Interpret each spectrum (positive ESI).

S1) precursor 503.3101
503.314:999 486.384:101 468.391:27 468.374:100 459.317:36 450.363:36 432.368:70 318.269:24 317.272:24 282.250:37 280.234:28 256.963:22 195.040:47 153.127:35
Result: Best ion formula, uncertain: C28H48KO5+. Another ion of the same compound would help confirm this. Eluted at 53 s.

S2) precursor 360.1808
360.183:39[C20H26NO5+ precursor] 343.153:148[C20H23O5+ (NH3 lost)] 163.075:999[C10H11O2+] 105.035:232[C7H5O+]
Result: Tentatively Di(propylene glycol) dibenzoate, CC(COCC(C)OC(=O)c1ccccc1)OC(=O)c1ccccc1 or a related isomer (C20H22O5, [M+NH4]+). Eluted at 62 s.
Chance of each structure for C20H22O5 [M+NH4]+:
- 0.40 Di(propylene glycol) dibenzoate, CC(COCC(C)OC(=O)c1ccccc1)OC(=O)c1ccccc1
- 0.08 3-(3-benzoyloxypropoxy)propyl benzoate, O=C(OCCCOCCCOC(=O)c1ccccc1)c1ccccc1
- 0.04 2-(2-benzoyloxypropoxy)propyl benzoate, CC(COC(=O)c1ccccc1)OCC(C)OC(=O)c1ccccc1
- 0.03 2-(1-benzoyloxypropan-2-yloxy)propyl benzoate, CC(COC(=O)c1ccccc1)OC(C)COC(=O)c1ccccc1
- 0.45 other

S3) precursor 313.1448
295.222:80 257.250:50 205.085:338[C12H13O3+] 149.024:999[C8H5O3+] 121.023:68 93.069:30 91.055:964[C7H7+] 65.042:86 59.062:36 57.067:47
Result: [M+H]+ of C19H20O4; probably Benzyl butyl phthalate, CCCCOC(=O)c1ccccc1C(=O)OCc1ccccc1 or a near isomer. Eluted at 67 s.
Chance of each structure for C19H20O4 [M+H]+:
- 0.45 Benzyl butyl phthalate, CCCCOC(=O)c1ccccc1C(=O)OCc1ccccc1
- 0.55 other

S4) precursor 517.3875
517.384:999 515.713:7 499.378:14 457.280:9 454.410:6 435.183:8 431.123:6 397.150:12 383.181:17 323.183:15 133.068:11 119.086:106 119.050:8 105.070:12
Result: By mass alone: 119.086 C9H11+, 105.070 C8H9+. Eluted at 119 s.

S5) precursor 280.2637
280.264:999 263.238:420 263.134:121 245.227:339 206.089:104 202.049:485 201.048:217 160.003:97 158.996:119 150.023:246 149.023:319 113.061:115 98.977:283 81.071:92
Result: Best ion formula, uncertain: C18H34NO+. Eluted at 135 s.

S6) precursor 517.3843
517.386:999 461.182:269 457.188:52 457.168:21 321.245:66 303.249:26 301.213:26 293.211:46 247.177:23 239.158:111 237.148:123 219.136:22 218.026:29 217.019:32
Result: Best ion formula, uncertain: C30H54NaO5+. Eluted at 144 s.

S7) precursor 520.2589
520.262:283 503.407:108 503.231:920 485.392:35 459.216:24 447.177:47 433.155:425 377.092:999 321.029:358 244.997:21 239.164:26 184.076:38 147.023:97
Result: Candidate ion formulas, none certain: C33H34N3O3+, score 0.17. Eluted at 157 s.

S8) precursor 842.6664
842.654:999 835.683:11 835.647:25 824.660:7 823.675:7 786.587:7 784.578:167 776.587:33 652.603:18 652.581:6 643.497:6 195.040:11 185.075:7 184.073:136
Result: Best ion formula, uncertain: C48H93NO8P+. A better scan would help confirm this. Eluted at 492 s.

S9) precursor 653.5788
653.578:999[C39H77N2O5+ precursor] 635.618:202 618.545:770[C39H72NO4+ (H2O + NH3 lost)] 618.517:36 515.401:193 356.318:82[C21H42NO3+] 354.319:119 354.297:41 353.309:128[C25H39N+•] 339.288:159[C21H39O3+] 314.276:52 311.288:51 254.132:46 59.062:264
Result: Best ion formula, uncertain: C39H77N2O5+. Another ion of the same compound would help confirm this. Eluted at 504 s.

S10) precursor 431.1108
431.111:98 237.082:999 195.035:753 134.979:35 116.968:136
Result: Candidate ion formulas, none certain: C21H18F3N4OS+, score 0.30. Eluted at 534 s.

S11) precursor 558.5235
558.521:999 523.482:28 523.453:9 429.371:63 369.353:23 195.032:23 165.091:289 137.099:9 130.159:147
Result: Candidate ion formulas, none certain: C37H68NO2+, score 0.70. The first would be C37H67NO2 as [M+H]+. If C37H68NO2+: assigned ions: 429.371 C29H49O2+, 369.353 C27H45+, 165.091 C10H13O2+, 130.159 C8H20N+. Eluted at 546 s.

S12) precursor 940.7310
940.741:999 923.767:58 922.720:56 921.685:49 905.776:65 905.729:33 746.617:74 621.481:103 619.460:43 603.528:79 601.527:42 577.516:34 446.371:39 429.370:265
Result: Best ion formula, uncertain: C61H98NO6+. Eluted at 582 s.

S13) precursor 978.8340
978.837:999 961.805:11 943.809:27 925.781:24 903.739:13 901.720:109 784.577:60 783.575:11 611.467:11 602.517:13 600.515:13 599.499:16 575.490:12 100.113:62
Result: Losses from the precursor: H2O + NH3 to 943.809. By mass alone: 100.113 C6H14N+. Eluted at 610 s.

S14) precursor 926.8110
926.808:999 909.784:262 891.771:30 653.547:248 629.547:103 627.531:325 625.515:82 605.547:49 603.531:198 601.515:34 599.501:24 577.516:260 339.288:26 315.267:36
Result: Best ion formula, uncertain: C59H106NO6+. What was isolated is the M+2 isotope of that ion. Eluted at 635 s.

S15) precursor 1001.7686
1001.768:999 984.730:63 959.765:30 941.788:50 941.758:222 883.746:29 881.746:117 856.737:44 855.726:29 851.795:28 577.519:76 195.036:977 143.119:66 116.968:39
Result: Losses from the precursor: C2H4O2 to 941.758. By mass alone: 143.119 C7H15N2O+. Eluted at 638 s.

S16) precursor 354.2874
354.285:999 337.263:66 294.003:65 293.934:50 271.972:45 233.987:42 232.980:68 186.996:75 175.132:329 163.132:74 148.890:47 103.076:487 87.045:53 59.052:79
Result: Losses from the precursor: NH3 to 337.263. By mass alone: 103.076 C5H11O2+, 87.045 C4H7O2+. Eluted at 1049 s.

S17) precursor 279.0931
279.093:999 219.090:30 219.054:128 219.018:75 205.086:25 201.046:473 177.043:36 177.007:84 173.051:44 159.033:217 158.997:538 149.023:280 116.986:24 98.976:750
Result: The ion is C18H16OP+. Much of the strong signal is not assigned to this ion. Eluted at 1198 s.

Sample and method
Species: Homo sapiens
Method: positive mode QTOF
Material: fasted plasma
Clinical group: bipolar disorder (type I)
Study: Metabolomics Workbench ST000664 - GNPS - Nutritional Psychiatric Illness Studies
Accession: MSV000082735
